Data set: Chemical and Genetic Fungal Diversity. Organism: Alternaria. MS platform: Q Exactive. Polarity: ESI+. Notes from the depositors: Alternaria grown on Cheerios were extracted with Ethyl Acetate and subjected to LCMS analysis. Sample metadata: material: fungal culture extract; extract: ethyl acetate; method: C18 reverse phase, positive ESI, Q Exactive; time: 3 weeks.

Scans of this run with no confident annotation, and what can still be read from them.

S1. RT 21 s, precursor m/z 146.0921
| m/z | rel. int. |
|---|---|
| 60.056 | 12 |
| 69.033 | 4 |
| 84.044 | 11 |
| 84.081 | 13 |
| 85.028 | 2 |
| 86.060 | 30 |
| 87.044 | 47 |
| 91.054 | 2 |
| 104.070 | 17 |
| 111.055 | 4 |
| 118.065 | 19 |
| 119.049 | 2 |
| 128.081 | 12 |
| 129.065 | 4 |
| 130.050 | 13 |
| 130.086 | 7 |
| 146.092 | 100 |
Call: Tentatively 4-guanidinobutanoic acid, NC(N)=NCCCC(=O)O (C5H11N3O2, [M+H]+). Class: Carboxylic acids and derivatives. Estimated probability 0.56.
Peak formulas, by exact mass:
  m/z 146.092 precursor
  m/z 129.065 C5H9N2O2+
  m/z 128.081 C5H10N3O+
  m/z 111.055 C5H7N2O+
  m/z 104.070 C4H10NO2+
  m/z 87.044 C4H7O2+
  m/z 86.060 C4H8NO+
  m/z 85.028 C4H5O2+
  m/z 84.044 C4H6NO+
  m/z 69.033 C4H5O+
Structure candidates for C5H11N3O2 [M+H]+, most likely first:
  4-guanidinobutanoic acid, NC(N)=NCCCC(=O)O 56%
  4-(hydrazinylmethylideneamino)butanoic acid, NN=CNCCCC(=O)O 7%
  none of these 37%

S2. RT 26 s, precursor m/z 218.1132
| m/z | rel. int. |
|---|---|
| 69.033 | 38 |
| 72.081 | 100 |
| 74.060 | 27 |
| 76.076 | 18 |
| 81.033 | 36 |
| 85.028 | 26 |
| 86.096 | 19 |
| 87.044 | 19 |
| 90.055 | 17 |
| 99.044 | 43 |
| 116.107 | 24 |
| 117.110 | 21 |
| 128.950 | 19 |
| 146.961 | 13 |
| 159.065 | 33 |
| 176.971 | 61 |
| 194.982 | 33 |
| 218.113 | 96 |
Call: C8H16N3O4+; most likely C8H15N3O4 as [M+H]+. No structure assigned. This scan alone may not settle the call. Estimated probability 0.79.
Peak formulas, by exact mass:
  m/z 218.113 precursor
  m/z 159.065 C7H11O4+
  m/z 116.107 C6H14NO+
  m/z 99.044 C5H7O2+
  m/z 90.055 C3H8NO2+
  m/z 87.044 C4H7O2+
  m/z 86.096 C5H12N+
  m/z 85.028 C4H5O2+
  m/z 81.033 C5H5O+
  m/z 76.076 C3H10NO+
  m/z 74.060 C3H8NO+
  m/z 72.081 C4H10N+
  m/z 69.033 C4H5O+
Structure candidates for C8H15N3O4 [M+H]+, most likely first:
  Acetylcitrulline, CC(=O)NC(CCCNC(N)=O)C(=O)O 12%
  none of these 88%

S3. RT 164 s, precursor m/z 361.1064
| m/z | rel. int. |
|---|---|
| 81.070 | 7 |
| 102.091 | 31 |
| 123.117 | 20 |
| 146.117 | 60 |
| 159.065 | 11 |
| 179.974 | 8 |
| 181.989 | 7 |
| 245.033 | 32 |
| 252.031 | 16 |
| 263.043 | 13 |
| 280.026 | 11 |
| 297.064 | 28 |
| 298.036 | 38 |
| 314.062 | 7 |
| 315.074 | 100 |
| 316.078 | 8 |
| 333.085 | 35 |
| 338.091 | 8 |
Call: Small ions: 159.065 C7H11O4+, 146.117 C7H16NO2+, 123.117 C9H15+, 102.091 C5H12NO+, 81.070 C6H9+. Formula: undetermined. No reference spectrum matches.

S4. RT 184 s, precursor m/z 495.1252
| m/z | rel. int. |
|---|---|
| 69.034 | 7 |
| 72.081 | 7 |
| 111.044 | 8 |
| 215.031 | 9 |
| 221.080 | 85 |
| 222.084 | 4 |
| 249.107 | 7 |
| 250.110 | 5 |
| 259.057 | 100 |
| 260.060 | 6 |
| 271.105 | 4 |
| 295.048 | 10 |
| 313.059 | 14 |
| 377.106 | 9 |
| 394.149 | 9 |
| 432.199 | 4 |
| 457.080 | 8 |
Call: Small ions: 111.044 C6H7O2+, 72.081 C4H10N+, 69.034 C4H5O+. Formula: undetermined. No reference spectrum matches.

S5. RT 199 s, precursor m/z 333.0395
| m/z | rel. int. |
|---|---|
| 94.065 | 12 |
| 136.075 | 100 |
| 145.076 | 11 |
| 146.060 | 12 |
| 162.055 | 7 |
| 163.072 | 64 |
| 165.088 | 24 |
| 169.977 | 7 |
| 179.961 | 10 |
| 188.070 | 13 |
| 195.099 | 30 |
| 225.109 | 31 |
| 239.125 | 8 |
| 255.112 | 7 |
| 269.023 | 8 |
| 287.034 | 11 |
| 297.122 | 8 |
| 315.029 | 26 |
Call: Precursor loses H2O to 315.029, CH2O2 to 287.034. Small ions: 145.076 C9H9N2+, 136.075 C8H10NO+, 94.065 C6H8N+. Commonly read as 136.075 (tyrosine immonium), though other structures fit. Formula: undetermined. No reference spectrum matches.

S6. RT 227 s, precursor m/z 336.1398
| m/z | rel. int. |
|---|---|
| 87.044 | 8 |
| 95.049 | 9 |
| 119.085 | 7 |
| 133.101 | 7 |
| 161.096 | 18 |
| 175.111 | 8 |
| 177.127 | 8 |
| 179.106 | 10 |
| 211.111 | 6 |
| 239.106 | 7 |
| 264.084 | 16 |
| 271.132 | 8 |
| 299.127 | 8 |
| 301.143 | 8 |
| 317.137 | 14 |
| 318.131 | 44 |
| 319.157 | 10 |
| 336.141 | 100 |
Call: Precursor loses H2O to 318.131. Small ions: 133.101 C10H13+, 119.085 C9H11+, 95.049 C6H7O+, 87.044 C4H7O2+. Formula: undetermined. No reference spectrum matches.

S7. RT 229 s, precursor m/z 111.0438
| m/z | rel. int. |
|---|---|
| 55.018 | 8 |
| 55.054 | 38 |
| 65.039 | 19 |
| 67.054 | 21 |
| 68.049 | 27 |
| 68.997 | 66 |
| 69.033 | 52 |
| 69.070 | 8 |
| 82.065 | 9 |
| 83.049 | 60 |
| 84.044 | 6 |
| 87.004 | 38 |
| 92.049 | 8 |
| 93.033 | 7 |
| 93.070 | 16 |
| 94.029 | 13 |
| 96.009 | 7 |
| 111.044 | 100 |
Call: C6H7O2+; most likely C6H6O2 as [M+H]+. No structure assigned. Estimated probability 0.80.
Peak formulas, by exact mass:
  m/z 111.044 precursor
  m/z 93.033 C6H5O+
  m/z 83.049 C5H7O+
  m/z 69.033 C4H5O+
  m/z 68.997 C3HO2+
  m/z 67.054 C5H7+
  m/z 65.039 C5H5+
  m/z 55.054 C4H7+
  m/z 55.018 C3H3O+

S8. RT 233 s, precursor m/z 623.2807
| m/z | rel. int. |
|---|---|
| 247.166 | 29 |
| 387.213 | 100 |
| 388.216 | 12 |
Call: Tentative formulas, best first: C33H44NaO10+ 0.53. If right, neutral C33H44O10, [M+Na]+. Under C33H44NaO10+: peaks explained: 387.213 C21H32NaO5+, 247.166 C14H24NaO2+. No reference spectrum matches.

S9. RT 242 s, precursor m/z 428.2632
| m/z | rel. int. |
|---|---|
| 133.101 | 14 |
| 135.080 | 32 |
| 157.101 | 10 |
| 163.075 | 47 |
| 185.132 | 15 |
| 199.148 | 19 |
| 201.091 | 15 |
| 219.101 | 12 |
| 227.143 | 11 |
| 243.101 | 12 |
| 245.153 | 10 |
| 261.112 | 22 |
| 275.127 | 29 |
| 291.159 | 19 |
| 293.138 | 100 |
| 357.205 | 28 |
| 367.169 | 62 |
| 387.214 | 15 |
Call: Ion formula probably C22H38NO7+. Much of the strong signal is not assigned to this ion.

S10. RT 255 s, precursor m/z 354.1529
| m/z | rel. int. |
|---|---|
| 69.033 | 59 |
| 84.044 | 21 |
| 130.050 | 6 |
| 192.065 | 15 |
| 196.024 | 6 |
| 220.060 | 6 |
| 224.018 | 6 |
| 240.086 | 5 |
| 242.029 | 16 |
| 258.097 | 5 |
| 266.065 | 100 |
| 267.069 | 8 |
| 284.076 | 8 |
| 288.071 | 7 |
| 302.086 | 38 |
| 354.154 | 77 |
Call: Small ions: 130.050 C5H8NO3+, 84.044 C4H6NO+, 69.033 C4H5O+. Commonly read as 84.044 (glutamate or glutamine fragment), though other structures fit. Formula: undetermined. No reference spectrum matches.

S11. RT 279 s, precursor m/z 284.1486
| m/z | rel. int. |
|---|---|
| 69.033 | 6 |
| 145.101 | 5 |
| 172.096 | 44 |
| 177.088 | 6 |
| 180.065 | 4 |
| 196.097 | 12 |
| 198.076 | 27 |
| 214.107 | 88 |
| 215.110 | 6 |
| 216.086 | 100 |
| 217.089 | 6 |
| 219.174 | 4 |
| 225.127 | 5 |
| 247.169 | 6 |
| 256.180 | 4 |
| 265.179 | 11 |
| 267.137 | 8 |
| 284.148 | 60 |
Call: C14H22NO5+; most likely C14H21NO5 as [M+H]+. No structure assigned. Estimated probability 0.85.
Peak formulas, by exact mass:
  m/z 284.148 precursor
  m/z 216.086 C9H14NO5+
  m/z 214.107 C10H16NO4+
  m/z 198.076 C9H12NO4+
  m/z 196.097 C10H14NO3+
  m/z 180.065 C9H10NO3+
  m/z 172.096 C8H14NO3+
  m/z 145.101 C11H13+
  m/z 69.033 C4H5O+

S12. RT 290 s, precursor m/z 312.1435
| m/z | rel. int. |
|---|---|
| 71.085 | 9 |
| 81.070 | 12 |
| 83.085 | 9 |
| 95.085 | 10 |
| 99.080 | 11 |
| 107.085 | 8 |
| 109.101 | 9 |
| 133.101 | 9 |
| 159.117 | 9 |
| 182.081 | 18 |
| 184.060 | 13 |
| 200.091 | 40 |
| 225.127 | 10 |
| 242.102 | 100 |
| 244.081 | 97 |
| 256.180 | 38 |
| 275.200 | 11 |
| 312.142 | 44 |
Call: Ion formula probably C15H22NO6+. Estimated probability 0.88.
Peak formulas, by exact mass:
  m/z 312.142 precursor
  m/z 244.081 C10H14NO6+
  m/z 242.102 C11H16NO5+
  m/z 200.091 C9H14NO4+
  m/z 184.060 C8H10NO4+
  m/z 182.081 C9H12NO3+
  m/z 159.117 C12H15+
  m/z 133.101 C10H13+
  m/z 109.101 C8H13+
  m/z 107.085 C8H11+
  m/z 99.080 C6H11O+
  m/z 95.085 C7H11+
  m/z 83.085 C6H11+
  m/z 81.070 C6H9+
  m/z 71.085 C5H11+
Structure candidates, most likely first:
  Tutin, C=C(C)C1C2OC(=O)C1C1(O)C3OC3C3(CO3)C1(C)C2O as [M+NH4]+ 7%
  Isodomoic acid G, CC(C=CCC(C)C(=O)O)=C1CNC(C(=O)O)C1CC(=O)O as [M+H]+ 3%
  Domoic acid, CC(=CC=CC(C)C(=O)O)C1CNC(C(=O)O)C1CC(=O)O as [M+H]+ 3%
  none of these 87%

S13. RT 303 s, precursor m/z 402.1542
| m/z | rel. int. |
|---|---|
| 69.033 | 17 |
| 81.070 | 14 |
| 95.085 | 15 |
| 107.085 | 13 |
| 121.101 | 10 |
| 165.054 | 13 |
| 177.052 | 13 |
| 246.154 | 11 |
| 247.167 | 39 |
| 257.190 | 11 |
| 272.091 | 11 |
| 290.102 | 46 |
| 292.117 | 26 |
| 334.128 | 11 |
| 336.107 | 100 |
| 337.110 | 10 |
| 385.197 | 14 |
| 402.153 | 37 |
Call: Small ions: 107.085 C8H11+, 95.085 C7H11+, 81.070 C6H9+, 69.033 C4H5O+. Formula: undetermined. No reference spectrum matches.

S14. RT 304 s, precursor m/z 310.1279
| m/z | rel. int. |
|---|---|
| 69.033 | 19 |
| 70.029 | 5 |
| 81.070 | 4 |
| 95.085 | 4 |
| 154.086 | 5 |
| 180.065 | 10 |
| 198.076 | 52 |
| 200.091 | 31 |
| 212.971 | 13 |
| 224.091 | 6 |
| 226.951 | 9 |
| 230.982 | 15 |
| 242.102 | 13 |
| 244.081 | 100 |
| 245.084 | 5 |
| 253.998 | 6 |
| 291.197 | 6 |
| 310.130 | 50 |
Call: Ion formula probably C15H20NO6+. Estimated probability 0.82.
Peak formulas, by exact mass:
  m/z 310.130 precursor
  m/z 244.081 C10H14NO6+
  m/z 242.102 C11H16NO5+
  m/z 224.091 C11H14NO4+
  m/z 200.091 C9H14NO4+
  m/z 198.076 C9H12NO4+
  m/z 180.065 C9H10NO3+
  m/z 154.086 C8H12NO2+
  m/z 95.085 C7H11+
  m/z 81.070 C6H9+
  m/z 70.029 C3H4NO+
  m/z 69.033 C4H5O+

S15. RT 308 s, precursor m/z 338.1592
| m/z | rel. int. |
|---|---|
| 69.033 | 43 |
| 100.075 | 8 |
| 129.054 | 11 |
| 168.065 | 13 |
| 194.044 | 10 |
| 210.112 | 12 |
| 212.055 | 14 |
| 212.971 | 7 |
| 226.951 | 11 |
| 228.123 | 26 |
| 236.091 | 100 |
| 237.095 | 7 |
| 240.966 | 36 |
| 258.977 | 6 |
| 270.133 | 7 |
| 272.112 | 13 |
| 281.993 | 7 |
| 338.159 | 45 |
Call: Ion formula probably C17H24NO6+. Estimated probability 0.74.
Peak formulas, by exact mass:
  m/z 338.159 precursor
  m/z 272.112 C12H18NO6+
  m/z 270.133 C13H20NO5+
  m/z 236.091 C12H14NO4+
  m/z 228.123 C11H18NO4+
  m/z 212.055 C9H10NO5+
  m/z 210.112 C11H16NO3+
  m/z 194.044 C9H8NO4+
  m/z 168.065 C8H10NO3+
  m/z 129.054 C6H9O3+
  m/z 100.075 C5H10NO+
  m/z 69.033 C4H5O+

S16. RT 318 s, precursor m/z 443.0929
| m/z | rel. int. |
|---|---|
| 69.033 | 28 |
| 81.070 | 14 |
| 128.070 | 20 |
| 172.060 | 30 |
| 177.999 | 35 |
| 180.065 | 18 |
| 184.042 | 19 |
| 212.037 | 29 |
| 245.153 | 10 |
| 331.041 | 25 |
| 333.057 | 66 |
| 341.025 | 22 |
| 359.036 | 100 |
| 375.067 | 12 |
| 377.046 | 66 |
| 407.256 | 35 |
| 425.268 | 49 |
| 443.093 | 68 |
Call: Small ions: 172.060 C7H10NO4+, 128.070 C6H10NO2+, 81.070 C6H9+, 69.033 C4H5O+. Tentative formulas, best first: C18H23N2O7S2+ 0.49. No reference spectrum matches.

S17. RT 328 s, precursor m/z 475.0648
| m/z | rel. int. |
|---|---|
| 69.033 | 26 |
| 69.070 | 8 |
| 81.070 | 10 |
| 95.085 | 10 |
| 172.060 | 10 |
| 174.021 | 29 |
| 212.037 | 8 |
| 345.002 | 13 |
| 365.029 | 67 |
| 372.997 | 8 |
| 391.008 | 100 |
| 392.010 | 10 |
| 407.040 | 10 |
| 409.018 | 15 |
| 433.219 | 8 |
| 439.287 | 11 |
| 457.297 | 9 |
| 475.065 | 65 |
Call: Small ions: 172.060 C7H10NO4+, 95.085 C7H11+, 81.070 C6H9+, 69.070 C5H9+, 69.033 C4H5O+. Formula: undetermined. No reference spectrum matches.

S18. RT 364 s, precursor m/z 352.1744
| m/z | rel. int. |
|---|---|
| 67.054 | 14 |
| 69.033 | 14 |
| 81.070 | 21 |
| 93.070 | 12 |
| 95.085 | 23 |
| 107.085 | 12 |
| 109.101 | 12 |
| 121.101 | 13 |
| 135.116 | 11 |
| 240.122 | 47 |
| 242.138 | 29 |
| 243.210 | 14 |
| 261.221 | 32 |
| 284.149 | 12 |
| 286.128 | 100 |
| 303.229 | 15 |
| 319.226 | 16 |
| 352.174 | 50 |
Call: Ion formula probably C18H26NO6+. Estimated probability 0.65.
Peak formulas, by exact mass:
  m/z 352.174 precursor
  m/z 286.128 C13H20NO6+
  m/z 284.149 C14H22NO5+
  m/z 242.138 C12H20NO4+
  m/z 240.122 C12H18NO4+
  m/z 135.116 C10H15+
  m/z 109.101 C8H13+
  m/z 107.085 C8H11+
  m/z 95.085 C7H11+
  m/z 93.070 C7H9+
  m/z 81.070 C6H9+
  m/z 69.033 C4H5O+
  m/z 67.054 C5H7+

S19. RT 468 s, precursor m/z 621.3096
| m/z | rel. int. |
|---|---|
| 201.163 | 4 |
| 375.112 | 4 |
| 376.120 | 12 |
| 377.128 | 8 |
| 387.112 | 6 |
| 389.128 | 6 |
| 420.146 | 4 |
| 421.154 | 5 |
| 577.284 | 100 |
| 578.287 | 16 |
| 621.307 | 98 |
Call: Tentative formulas, best first: C29H49O14+ 0.63. If right, neutral C29H48O14, [M+H]+. Under C29H49O14+: peaks explained: 577.284 C27H45O13+, 421.154 C14H29O14+, 389.128 C13H25O13+, 387.112 C13H23O13+, 377.128 C12H25O13+, 375.112 C12H23O13+, 201.163 C15H21+. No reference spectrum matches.

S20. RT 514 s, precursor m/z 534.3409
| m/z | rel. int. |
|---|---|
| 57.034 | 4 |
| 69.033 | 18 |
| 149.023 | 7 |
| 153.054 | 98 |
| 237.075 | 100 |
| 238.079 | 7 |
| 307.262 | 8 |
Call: Ion formula probably C30H48NO7+. Estimated probability 0.59.
Peak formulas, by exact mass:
  m/z 307.262 C20H35O2+
  m/z 237.075 C12H13O5+
  m/z 153.054 C8H9O3+
  m/z 149.023 C8H5O3+
  m/z 69.033 C4H5O+
  m/z 57.034 C3H5O+

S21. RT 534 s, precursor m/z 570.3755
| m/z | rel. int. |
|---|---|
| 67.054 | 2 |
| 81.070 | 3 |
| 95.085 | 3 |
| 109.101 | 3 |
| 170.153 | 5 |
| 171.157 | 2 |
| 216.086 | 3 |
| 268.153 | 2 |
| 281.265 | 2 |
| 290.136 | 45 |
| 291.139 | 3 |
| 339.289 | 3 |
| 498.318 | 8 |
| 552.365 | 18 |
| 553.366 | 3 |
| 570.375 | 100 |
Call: Ion formula probably C32H53NNaO6+. Estimated probability 0.59.
Peak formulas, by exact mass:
  m/z 570.375 precursor
  m/z 552.365 C32H51NNaO5+
  m/z 498.318 C28H45NNaO5+
  m/z 339.289 C21H39O3+
  m/z 290.136 C14H21NNaO4+
  m/z 268.153 C14H22NO4+
  m/z 216.086 C9H14NO5+
  m/z 170.153 C10H20NO+
  m/z 109.101 C8H13+
  m/z 95.085 C7H11+
  m/z 81.070 C6H9+
  m/z 67.054 C5H7+

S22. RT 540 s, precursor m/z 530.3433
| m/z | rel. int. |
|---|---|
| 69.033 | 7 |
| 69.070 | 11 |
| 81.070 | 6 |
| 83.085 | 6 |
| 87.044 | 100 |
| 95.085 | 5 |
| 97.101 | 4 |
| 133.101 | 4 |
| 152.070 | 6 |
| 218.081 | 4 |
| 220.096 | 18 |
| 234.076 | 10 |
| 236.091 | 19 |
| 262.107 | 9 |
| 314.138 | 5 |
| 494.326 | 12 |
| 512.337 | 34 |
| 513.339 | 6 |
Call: Small ions: 152.070 C8H10NO2+, 95.085 C7H11+, 87.044 C4H7O2+, 83.085 C6H11+, 81.070 C6H9+, 69.070 C5H9+, 69.033 C4H5O+. Formula: undetermined. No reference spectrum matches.

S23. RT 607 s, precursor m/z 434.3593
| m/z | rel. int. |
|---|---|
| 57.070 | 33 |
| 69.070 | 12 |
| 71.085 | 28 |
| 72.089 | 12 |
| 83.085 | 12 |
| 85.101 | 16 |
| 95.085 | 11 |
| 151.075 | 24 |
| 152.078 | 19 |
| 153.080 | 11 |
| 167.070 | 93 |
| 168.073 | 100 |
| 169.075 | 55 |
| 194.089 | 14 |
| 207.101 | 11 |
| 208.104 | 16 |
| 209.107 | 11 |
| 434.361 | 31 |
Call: Small ions: 167.070 C9H11O3+, 151.075 C9H11O2+, 95.085 C7H11+, 85.101 C6H13+, 83.085 C6H11+, 71.085 C5H11+, 69.070 C5H9+, 57.070 C4H9+. Formula: undetermined. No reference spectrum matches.

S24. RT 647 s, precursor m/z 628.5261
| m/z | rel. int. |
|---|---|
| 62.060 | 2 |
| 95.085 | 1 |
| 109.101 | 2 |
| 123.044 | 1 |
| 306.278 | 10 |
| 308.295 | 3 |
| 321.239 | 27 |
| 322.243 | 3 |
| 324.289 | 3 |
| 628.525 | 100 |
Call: Ion formula probably C38H71NNaO4+. This ion alone may not settle the call. Estimated probability 0.79.
Peak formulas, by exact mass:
  m/z 628.525 precursor
  m/z 324.289 C20H38NO2+
  m/z 321.239 C18H34NaO3+
  m/z 308.295 C20H38NO+
  m/z 306.278 C20H36NO+
  m/z 123.044 C7H7O2+
  m/z 109.101 C8H13+
  m/z 95.085 C7H11+
  m/z 62.060 C2H8NO+

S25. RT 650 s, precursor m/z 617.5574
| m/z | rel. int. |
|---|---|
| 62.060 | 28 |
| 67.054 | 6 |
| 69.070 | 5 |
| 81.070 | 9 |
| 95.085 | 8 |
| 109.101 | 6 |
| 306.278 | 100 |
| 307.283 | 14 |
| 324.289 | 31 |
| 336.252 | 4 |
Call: Small ions: 109.101 C8H13+, 95.085 C7H11+, 81.070 C6H9+, 67.054 C5H7+, 62.060 C2H8NO+. Formula: undetermined. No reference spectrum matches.

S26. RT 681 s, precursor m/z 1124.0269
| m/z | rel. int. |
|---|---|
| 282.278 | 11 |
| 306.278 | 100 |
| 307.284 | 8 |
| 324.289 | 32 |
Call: Ion formula probably C72H135N2O6+. This ion alone may not settle the call. Estimated probability 0.66.
Peak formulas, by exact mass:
  m/z 324.289 C20H38NO2+
  m/z 306.278 C20H36NO+
  m/z 282.278 C18H36NO+
